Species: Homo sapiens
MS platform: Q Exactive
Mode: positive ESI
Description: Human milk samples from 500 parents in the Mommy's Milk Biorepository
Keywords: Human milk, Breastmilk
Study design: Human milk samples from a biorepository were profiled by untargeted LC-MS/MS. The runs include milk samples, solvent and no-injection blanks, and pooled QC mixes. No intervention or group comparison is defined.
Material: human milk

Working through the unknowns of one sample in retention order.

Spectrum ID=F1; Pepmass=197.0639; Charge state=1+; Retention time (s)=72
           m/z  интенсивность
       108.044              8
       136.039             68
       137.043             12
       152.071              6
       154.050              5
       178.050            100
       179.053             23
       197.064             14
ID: [M+H]+ of C9H9NO4, probably N-Acetyl Mesalazine, CC(=O)Nc1ccc(O)c(C(=O)O)c1. Class: Benzene and substituted derivatives. What was isolated is the M+1 isotope of that ion.

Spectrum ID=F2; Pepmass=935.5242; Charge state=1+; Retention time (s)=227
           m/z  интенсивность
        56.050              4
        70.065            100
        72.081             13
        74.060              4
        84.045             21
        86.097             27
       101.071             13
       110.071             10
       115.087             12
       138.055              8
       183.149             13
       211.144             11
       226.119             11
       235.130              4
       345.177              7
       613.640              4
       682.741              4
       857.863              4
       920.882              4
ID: Small ions: 138.055 C7H8NO2+, 115.087 C5H11N2O+, 110.071 C5H8N3+, 101.071 C4H9N2O+, 86.097 C5H12N+, 84.045 C4H6NO+, 72.081 C4H10N+, 70.065 C4H8N+.

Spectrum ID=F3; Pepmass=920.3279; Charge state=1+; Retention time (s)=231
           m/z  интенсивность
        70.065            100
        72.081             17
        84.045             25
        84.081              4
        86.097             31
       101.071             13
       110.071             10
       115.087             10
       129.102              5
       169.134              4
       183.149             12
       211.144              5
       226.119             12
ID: Small ions: 115.087 C5H11N2O+, 110.071 C5H8N3+, 101.071 C4H9N2O+, 86.097 C5H12N+, 84.045 C4H6NO+, 72.081 C4H10N+, 70.065 C4H8N+.
